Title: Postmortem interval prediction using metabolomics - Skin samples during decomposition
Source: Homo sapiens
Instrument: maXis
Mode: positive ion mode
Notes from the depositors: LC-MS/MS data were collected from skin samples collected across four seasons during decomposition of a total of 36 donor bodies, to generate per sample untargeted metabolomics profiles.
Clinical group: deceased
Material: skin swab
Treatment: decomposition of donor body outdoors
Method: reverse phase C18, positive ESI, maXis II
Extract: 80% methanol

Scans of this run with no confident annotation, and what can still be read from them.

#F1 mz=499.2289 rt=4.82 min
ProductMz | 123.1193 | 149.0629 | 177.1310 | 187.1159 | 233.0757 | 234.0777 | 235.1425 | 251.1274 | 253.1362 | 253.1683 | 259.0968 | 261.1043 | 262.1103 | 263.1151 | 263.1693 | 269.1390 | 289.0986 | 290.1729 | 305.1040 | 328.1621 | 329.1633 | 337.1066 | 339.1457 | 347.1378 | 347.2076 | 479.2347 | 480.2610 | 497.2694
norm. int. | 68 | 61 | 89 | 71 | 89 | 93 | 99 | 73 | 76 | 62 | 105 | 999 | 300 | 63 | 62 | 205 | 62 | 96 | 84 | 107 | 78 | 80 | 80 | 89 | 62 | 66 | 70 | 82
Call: Ion formula probably C26H36NaO8+. This ion alone may not settle the call. Much of the strong signal is not assigned to this ion.

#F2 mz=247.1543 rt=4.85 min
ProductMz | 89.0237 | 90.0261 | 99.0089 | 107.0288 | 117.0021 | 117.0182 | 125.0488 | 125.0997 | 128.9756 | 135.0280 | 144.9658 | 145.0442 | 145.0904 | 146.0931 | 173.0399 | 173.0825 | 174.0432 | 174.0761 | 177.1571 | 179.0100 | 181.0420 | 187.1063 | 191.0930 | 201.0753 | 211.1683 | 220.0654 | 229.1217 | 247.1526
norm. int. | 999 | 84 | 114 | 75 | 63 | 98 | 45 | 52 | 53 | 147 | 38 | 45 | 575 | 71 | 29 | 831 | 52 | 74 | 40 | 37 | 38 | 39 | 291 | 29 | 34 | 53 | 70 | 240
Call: Likely dibutyl (s)-malate, CCCCOC(=O)CC(O)C(=O)OCCCC (C12H22O5, [M+H]+).
Assigned peaks: 89.0237: C3H5O3+ (C9H18O2 lost); 99.0089: C4H3O3+ (C8H20O2 lost); 117.0182: C4H5O4+ (C8H18O lost); 135.0280: C4H7O5+ (C8H16 lost); 173.0825: C8H13O4+ (C4H10O lost); 191.0930: C8H15O5+ (C4H8 lost); 247.1526: C12H23O5+ (precursor)
Chance of each structure for C12H22O5 [M+H]+: dibutyl (s)-malate, CCCCOC(=O)CC(O)C(=O)OCCCC, p=72%; not listed, p=28%

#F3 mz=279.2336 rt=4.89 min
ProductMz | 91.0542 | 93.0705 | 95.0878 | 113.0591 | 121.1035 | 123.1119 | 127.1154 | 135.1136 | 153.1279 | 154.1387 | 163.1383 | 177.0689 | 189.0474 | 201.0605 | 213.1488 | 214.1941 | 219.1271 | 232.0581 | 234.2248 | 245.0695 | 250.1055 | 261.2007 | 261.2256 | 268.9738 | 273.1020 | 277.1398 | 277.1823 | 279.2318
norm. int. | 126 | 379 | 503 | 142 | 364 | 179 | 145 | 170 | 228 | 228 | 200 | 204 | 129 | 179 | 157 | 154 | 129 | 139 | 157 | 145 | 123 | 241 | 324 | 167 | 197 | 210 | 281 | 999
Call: Composition C18H31O2+; not identified further. A better scan would help confirm this.

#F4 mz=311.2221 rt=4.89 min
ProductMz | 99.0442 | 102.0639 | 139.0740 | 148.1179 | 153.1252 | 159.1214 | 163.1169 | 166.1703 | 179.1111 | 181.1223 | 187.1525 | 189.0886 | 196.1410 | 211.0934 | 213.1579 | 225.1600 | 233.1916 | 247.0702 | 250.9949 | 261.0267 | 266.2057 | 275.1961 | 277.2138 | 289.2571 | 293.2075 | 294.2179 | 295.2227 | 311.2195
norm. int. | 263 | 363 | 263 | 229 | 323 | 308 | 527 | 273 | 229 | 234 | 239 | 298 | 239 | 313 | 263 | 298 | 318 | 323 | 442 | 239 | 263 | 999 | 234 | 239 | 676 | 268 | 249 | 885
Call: Composition C18H31O4+; not identified further. A better scan would help confirm this. Much of the strong signal is not assigned to this ion.

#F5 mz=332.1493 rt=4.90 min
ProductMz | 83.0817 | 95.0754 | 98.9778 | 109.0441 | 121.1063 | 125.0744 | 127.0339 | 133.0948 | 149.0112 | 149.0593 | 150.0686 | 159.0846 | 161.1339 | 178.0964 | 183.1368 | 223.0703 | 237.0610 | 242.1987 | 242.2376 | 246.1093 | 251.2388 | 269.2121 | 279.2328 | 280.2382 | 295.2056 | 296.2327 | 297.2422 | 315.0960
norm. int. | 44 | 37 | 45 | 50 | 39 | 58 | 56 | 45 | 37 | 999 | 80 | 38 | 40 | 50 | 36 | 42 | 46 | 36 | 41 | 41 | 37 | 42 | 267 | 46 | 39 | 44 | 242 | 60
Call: Composition C18H22NO5+; not identified further. A better scan would help confirm this.
Assigned peaks: 149.0593: C9H9O2+ (C9H13NO3 lost); 161.1339: C12H17+ (C6H5NO5 lost)

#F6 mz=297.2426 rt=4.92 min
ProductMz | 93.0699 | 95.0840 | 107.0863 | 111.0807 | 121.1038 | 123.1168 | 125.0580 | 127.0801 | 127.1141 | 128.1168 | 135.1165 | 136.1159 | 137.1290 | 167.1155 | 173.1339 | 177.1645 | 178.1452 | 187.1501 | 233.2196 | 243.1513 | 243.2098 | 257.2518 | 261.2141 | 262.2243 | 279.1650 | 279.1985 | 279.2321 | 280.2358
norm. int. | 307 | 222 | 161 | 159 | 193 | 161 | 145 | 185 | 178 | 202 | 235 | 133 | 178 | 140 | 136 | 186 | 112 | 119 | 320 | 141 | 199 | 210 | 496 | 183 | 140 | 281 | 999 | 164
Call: Ion formula probably C18H33O3+. Much of the strong signal is not assigned to this ion.

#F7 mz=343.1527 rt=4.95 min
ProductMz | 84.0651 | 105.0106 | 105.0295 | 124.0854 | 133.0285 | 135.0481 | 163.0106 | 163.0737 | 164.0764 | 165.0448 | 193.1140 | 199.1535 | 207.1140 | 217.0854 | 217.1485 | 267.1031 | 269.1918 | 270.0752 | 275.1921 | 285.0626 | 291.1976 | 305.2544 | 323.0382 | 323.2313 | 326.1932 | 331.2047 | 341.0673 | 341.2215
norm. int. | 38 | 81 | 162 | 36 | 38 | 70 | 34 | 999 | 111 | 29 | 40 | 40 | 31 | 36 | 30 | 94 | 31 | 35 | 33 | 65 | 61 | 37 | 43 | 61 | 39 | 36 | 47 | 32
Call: [M+H]+ of C20H22O5; best candidate, uncertain: Di(propylene glycol) dibenzoate, CC(COCC(C)OC(=O)c1ccccc1)OC(=O)c1ccccc1.
Assigned peaks: 163.0737: C10H11O2+ (C10H12O3 lost); 267.1031: C17H15O3+ (C3H8O2 lost)
Chance of each structure for C20H22O5 [M+H]+: Di(propylene glycol) dibenzoate, CC(COCC(C)OC(=O)c1ccccc1)OC(=O)c1ccccc1, p=52%; 2-(2-benzoyloxypropoxy)propyl benzoate, CC(COC(=O)c1ccccc1)OCC(C)OC(=O)c1ccccc1, p=5%; 3-(2-benzoyloxypropoxy)propyl benzoate, CC(COCCCOC(=O)c1ccccc1)OC(=O)c1ccccc1, p=3%; not listed, p=40%

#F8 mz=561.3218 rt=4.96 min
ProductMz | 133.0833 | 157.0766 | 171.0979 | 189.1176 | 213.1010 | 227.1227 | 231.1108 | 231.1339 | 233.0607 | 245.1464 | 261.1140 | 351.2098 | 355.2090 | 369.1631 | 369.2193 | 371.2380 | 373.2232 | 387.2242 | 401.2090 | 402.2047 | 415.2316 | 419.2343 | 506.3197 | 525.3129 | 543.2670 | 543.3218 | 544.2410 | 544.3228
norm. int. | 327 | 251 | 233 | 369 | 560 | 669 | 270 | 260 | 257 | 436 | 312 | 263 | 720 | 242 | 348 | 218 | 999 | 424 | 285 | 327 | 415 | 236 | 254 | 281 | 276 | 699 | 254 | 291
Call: Composition C28H49O11+; not identified further. A better scan would help confirm this. Much of the strong signal is not assigned to this ion.

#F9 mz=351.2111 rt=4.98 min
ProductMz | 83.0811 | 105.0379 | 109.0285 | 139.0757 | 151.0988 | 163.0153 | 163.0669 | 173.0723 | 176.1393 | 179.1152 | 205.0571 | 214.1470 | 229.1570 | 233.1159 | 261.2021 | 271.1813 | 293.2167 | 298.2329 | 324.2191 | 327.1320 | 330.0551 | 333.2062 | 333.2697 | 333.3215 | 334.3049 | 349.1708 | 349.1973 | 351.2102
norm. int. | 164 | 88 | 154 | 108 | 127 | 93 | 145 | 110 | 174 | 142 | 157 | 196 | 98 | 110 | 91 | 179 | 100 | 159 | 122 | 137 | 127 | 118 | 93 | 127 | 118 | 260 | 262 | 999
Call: Ion formula probably C18H32NaO5+. This ion alone may not settle the call.

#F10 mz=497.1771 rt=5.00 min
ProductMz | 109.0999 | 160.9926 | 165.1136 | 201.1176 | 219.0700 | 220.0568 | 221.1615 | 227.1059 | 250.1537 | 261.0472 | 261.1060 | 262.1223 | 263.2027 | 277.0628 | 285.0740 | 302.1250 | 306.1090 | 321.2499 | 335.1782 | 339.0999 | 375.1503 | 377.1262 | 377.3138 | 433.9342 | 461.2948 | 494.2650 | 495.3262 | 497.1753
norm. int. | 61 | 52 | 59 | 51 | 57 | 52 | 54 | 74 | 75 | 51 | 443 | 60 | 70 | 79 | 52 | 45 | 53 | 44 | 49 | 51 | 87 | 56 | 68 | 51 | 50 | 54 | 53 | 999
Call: Ion formula probably C25H30NaO9+. A better scan would help confirm this.

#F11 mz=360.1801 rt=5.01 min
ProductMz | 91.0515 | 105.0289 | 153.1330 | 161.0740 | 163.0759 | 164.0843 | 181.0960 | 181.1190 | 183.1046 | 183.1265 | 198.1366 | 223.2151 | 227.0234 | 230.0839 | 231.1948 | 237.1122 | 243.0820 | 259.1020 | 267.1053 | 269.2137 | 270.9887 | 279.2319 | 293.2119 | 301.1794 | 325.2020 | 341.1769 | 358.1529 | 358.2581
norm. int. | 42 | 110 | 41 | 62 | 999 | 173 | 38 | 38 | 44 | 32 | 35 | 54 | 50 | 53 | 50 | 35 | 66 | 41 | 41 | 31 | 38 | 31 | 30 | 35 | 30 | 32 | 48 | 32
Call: Ion formula probably C20H26NO5+.
Assigned peaks: 163.0759: C10H11O2+ (C10H15NO3 lost); 243.0820: C18H11O+ (C2H15NO4 lost)

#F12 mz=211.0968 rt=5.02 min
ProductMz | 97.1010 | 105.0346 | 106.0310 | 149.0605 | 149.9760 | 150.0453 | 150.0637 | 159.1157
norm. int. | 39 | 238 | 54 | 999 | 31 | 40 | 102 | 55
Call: Likely 2-(2-Hydroxyethoxy)ethyl benzoate, O=C(OCCOCCO)c1ccccc1 (C11H14O4, [M+H]+).
Assigned peaks: 105.0346: C7H5O+ benzoyl; 149.0605: C9H9O2+ (C2H6O2 lost)
Chance of each structure for C11H14O4 [M+H]+: 2-(2-Hydroxyethoxy)ethyl benzoate, O=C(OCCOCCO)c1ccccc1, p=74%; not listed, p=26%

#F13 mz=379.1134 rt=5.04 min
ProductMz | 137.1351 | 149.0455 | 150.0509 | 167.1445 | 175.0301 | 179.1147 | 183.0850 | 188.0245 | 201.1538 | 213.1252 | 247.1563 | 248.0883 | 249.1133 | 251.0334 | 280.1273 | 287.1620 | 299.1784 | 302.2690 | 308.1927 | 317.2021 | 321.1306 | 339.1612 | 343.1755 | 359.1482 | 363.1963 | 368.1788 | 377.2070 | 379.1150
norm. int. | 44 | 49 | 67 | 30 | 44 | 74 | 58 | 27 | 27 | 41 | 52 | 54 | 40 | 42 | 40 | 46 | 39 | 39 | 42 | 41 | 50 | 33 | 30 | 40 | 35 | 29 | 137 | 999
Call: Ion formula probably C20H20NaO6+. This ion alone may not settle the call.

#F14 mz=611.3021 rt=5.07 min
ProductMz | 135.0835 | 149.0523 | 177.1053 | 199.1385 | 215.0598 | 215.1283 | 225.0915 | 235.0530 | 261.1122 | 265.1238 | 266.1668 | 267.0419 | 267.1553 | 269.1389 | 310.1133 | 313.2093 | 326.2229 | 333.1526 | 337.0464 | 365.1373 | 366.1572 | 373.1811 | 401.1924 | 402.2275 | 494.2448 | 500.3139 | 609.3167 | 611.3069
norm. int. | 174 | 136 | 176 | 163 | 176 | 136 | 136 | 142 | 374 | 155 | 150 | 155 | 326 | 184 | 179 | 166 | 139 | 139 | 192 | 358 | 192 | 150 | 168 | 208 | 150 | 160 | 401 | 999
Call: Composition C29H48NaO12+; not identified further. Likely class: Glycerolipids. This ion alone may not settle the call.
Assigned peaks: 215.1283: C11H19O4+; 225.0915: C15H13O2+; 265.1238: C18H17O2+; 267.1553: C13H24NaO4+; 373.1811: C16H30NaO8+; 401.1924: C21H30NaO6+; 611.3069: C29H48NaO12+ (precursor)

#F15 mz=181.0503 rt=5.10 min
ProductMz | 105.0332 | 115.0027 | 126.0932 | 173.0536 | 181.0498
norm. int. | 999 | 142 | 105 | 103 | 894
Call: Ion formula probably C9H9O4+. May be an in-source fragment.
Assigned peaks: 105.0332: C7H5O+ (C2H4O3 lost); 115.0027: C4H3O4+ (C5H6 lost); 181.0498: C9H9O4+ (precursor)
